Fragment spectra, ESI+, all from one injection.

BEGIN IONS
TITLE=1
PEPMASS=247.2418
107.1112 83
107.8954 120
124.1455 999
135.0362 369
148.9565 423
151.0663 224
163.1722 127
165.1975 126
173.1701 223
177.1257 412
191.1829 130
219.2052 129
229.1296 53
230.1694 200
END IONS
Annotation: Ion formula probably C18H31+. This ion alone may not settle the call. Much of the strong signal is not assigned to this ion. It comes off at 1.2 min.

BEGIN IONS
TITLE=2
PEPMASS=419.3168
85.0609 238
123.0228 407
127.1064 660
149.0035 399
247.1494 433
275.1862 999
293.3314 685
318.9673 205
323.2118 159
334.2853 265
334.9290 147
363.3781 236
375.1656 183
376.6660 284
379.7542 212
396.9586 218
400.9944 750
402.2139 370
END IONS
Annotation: Ion formula probably C26H43O4+. A better scan would help confirm this. Much of the strong signal is not assigned to this ion. It comes off at 0.9 min.

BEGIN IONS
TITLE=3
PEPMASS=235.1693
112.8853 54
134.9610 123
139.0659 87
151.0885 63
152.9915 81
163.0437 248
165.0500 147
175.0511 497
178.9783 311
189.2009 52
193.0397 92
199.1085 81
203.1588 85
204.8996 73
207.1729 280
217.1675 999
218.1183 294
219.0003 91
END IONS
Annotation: Ion formula probably C15H23O2+. A better scan would help confirm this. Much of the strong signal is not assigned to this ion. It comes off at 1.3 min.

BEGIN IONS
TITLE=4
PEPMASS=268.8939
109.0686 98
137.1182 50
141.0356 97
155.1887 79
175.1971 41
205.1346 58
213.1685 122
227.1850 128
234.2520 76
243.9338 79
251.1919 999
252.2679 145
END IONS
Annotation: Likely inorganic or metal-containing ion. A better scan would help confirm this. (p = 0.75). It comes off at 0.8 min.

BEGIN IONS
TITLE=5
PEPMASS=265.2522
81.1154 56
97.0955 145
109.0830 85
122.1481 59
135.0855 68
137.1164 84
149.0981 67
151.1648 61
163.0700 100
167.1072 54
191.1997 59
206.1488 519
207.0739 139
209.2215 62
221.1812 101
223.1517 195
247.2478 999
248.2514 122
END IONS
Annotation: Composition C18H33O+; not identified further. A better scan would help confirm this. Much of the strong signal is not assigned to this ion. It comes off at 0.6 min.

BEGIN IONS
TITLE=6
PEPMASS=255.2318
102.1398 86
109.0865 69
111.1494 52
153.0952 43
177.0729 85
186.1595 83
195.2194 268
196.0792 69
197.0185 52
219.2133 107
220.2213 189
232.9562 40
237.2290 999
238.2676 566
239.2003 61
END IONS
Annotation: Ion formula probably C16H31O2+. This spectrum alone may not be enough to confirm it. Much of the strong signal is not assigned to this ion. It comes off at 1.2 min.

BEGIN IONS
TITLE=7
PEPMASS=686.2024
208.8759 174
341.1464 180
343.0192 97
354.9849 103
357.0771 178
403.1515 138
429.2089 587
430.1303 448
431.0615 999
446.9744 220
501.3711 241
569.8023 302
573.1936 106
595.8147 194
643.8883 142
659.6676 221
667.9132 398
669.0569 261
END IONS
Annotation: Likely siloxane background ion. A better scan would help confirm this. (p = 0.90). It comes off at 1.2 min.

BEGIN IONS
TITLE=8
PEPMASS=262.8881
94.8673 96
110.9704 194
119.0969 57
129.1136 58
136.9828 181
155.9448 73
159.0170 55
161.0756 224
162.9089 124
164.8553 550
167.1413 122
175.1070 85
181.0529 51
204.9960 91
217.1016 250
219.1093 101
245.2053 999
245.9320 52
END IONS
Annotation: Likely inorganic or metal-containing ion. A better scan would help confirm this. (p = 0.78). It comes off at 0.5 min.

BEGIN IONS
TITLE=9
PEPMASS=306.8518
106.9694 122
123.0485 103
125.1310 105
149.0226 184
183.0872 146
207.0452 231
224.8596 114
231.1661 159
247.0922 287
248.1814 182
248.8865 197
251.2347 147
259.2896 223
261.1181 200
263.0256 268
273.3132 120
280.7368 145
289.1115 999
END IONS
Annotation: Likely inorganic or metal-containing ion. A better scan would help confirm this. (p = 0.78). It comes off at 0.6 min.

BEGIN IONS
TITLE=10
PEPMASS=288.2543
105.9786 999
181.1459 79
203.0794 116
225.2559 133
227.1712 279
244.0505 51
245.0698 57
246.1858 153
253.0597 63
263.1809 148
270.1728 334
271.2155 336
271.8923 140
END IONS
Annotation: Ion formula probably C16H34NO3+. A better scan would help confirm this. Much of the strong signal is not assigned to this ion. It comes off at 1.1 min.

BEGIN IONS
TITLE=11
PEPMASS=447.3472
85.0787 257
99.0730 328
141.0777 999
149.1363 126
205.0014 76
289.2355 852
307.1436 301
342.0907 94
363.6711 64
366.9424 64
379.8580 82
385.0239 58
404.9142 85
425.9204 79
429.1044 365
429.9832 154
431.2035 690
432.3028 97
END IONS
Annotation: Ion formula probably C28H47O4+. A better scan would help confirm this. Much of the strong signal is not assigned to this ion. It comes off at 1.4 min.

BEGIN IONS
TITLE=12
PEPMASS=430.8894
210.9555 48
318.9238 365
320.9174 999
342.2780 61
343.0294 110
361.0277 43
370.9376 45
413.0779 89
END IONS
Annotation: Likely inorganic or metal-containing ion. A better scan would help confirm this. (p = 0.78). It comes off at 1.6 min.

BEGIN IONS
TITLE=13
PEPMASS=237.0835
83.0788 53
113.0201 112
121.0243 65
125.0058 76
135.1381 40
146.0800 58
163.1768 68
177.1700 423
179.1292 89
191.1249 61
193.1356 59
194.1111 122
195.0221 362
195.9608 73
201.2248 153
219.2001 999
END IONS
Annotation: Probably not a sample metabolite as such: calcium adduct ion, CaC8H21O3S+. A better scan would help confirm this. (p = 0.88). It comes off at 0.9 min.

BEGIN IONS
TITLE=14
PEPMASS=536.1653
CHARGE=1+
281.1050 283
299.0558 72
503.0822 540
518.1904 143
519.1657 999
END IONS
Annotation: Likely siloxane background ion. A better scan would help confirm this. (p = 0.93). It comes off at 1.4 min.

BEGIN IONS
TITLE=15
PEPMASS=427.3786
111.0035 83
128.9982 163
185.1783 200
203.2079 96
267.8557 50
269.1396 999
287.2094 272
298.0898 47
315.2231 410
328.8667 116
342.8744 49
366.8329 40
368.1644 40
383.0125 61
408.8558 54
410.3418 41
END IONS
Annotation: Ion formula probably C26H51O4+. A better scan would help confirm this. Much of the strong signal is not assigned to this ion. It comes off at 0.8 min.

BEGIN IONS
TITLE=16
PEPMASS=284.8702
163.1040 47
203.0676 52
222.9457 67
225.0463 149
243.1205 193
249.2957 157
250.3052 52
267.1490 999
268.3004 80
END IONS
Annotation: Likely inorganic or metal-containing ion. A better scan would help confirm this. (p = 0.78). It comes off at 1.3 min.

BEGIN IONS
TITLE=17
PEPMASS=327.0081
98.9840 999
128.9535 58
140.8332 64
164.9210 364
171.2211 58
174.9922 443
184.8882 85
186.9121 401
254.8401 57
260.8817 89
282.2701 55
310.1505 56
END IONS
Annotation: Ion formula probably C9H19Cl3O4P+. (p = 0.57). It comes off at 0.5 min.
Structure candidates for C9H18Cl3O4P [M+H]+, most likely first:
  0.20 Tris(1-chloro-2-propyl)phosphate, CC(CCl)OP(=O)(OC(C)CCl)OC(C)CCl
  0.80 none of these

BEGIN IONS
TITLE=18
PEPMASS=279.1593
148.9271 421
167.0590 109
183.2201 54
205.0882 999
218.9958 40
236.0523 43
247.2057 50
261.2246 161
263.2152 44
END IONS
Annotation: Ion formula probably C16H23O4+. A better scan would help confirm this. Much of the strong signal is not assigned to this ion. It comes off at 1.2 min.

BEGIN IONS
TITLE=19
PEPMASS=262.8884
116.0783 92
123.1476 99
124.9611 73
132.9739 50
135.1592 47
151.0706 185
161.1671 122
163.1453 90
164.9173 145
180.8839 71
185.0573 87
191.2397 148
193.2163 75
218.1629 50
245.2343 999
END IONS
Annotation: Likely inorganic or metal-containing ion. A better scan would help confirm this. (p = 0.78). It comes off at 1.5 min.

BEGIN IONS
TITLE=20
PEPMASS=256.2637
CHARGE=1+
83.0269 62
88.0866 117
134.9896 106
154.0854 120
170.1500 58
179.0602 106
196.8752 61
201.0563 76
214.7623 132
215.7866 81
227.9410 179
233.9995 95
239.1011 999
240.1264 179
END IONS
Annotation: Ion formula probably C16H34NO+. A better scan would help confirm this. Much of the strong signal is not assigned to this ion. It comes off at 1.1 min.

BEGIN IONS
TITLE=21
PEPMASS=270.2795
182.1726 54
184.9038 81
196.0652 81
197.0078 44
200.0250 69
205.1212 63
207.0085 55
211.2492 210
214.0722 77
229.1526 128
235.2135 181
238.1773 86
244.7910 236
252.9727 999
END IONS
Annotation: Ion formula probably C17H36NO+. A better scan would help confirm this. Much of the strong signal is not assigned to this ion. It comes off at 0.7 min.

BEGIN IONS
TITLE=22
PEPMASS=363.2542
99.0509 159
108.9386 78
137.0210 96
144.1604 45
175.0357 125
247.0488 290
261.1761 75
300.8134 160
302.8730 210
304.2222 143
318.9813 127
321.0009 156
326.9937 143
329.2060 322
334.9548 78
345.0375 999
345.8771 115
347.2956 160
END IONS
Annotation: Ion formula probably C22H35O4+. A better scan would help confirm this. Much of the strong signal is not assigned to this ion. It comes off at 0.9 min.

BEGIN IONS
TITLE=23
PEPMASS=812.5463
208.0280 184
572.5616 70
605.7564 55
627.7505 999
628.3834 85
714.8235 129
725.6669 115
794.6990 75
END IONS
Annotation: Ion formula probably C44H79NO10P+. A better scan would help confirm this. Much of the strong signal is not assigned to this ion. It comes off at 1.0 min.

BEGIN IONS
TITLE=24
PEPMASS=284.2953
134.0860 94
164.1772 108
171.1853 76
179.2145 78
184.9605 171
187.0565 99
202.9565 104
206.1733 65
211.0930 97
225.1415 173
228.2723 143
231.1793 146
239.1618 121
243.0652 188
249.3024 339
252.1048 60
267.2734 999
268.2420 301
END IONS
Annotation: Ion formula probably C18H38NO+. A better scan would help confirm this. Much of the strong signal is not assigned to this ion. It comes off at 1.3 min.

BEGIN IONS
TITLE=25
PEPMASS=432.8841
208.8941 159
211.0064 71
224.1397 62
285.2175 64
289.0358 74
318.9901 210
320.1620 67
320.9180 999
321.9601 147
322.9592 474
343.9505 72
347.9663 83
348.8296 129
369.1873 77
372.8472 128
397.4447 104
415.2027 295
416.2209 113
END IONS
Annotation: Likely inorganic or metal-containing ion. A better scan would help confirm this. (p = 0.78). It comes off at 0.7 min.

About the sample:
Organism or sample type: Homo sapiens
Mass spectrometer: LTQ Orbitrap Velos
Sample: method: lipidomics, positive mode; material: Calu-3 2B4 cells; time: 12 hours; treatment: icMERS-CoV infection
Project: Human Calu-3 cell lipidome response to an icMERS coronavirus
